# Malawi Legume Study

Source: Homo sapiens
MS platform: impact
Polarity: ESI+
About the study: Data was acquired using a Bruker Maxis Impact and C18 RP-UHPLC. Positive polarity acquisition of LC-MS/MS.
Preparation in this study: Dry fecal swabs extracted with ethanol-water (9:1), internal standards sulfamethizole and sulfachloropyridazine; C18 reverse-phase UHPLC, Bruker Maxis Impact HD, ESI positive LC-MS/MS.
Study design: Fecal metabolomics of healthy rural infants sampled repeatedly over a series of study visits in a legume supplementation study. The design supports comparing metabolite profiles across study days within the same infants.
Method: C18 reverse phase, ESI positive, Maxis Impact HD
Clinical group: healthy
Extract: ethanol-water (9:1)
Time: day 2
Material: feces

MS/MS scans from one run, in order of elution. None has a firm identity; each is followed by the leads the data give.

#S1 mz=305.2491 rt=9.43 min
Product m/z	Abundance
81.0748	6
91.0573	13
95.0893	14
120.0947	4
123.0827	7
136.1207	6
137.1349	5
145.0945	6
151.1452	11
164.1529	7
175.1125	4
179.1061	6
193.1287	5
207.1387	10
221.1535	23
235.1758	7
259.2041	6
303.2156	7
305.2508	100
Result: Ion formula probably C20H33O2+.

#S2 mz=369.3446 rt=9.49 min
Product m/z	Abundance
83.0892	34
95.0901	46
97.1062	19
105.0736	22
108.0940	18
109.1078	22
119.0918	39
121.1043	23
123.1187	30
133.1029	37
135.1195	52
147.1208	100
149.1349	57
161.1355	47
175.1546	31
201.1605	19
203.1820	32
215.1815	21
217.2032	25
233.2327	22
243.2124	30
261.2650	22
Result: No confident match or formula.

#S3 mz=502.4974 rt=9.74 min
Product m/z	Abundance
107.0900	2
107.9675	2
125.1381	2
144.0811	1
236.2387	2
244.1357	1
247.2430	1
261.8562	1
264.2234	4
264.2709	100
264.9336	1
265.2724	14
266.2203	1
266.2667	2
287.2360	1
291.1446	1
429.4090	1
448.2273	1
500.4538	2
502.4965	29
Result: Ion formula probably C34H64NO+. This ion alone may not settle the call. Estimated probability 0.89.
Assigned peaks: 264.2709 = C18H34N+ | 502.4965 = C34H64NO+ precursor

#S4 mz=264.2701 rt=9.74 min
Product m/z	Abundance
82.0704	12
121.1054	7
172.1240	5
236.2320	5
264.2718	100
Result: Ion formula probably C18H34N+. May be an in-source fragment.

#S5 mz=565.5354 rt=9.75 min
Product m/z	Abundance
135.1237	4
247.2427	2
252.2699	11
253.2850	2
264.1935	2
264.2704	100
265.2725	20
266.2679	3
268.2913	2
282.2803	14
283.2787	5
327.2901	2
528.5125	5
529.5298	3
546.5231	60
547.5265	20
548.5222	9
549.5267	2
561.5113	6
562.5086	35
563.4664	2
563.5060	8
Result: Likely the lipid Cer 36:2;O2 (C36H69NO3, [M+H]+). What was isolated is the M+1 isotope of that ion. Estimated probability 0.83.

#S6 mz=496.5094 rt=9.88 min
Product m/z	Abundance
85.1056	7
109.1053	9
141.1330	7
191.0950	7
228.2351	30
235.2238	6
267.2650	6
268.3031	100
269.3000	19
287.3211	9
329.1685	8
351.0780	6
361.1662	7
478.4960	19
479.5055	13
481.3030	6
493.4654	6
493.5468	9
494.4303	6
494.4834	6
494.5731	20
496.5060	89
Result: Candidate ion formulas, none certain: C32H66NO2+ (score 0.76, explains 31%). The first would be C32H65NO2 as [M+H]+. Under C32H66NO2+: fragment formulas: 268.3031 C18H38N+, 228.2351 C14H30NO+.

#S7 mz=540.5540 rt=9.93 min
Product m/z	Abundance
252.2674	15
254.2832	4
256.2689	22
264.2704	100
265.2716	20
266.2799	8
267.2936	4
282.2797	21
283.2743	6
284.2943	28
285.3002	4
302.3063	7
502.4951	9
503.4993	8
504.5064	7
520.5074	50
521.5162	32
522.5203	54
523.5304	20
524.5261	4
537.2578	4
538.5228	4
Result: Candidate ion formulas, none certain: C38H70N+ (score 0.21, explains 29%). Precursor loses NH3 to 523.5304.

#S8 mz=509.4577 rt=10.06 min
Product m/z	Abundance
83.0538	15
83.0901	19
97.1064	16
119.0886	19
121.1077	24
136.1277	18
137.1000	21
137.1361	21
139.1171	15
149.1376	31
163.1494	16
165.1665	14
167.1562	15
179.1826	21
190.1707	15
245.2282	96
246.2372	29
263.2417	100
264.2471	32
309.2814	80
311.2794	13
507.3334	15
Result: Ion formula probably C32H61O4+. Much of the strong signal is not assigned to this ion.

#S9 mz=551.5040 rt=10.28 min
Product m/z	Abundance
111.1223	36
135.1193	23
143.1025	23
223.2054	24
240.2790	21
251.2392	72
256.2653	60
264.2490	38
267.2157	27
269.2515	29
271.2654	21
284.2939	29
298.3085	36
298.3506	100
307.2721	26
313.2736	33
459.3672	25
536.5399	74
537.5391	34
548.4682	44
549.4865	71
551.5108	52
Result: No annotation.

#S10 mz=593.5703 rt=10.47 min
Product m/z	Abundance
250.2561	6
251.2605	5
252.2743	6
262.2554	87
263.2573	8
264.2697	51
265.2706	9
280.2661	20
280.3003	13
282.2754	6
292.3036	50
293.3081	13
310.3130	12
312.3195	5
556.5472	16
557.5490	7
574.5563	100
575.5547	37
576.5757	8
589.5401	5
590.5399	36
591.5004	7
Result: Likely the lipid Cer 38:2;O2 (C38H73NO3, [M+H]+). What was isolated is the M+1 isotope of that ion. Estimated probability 0.71.
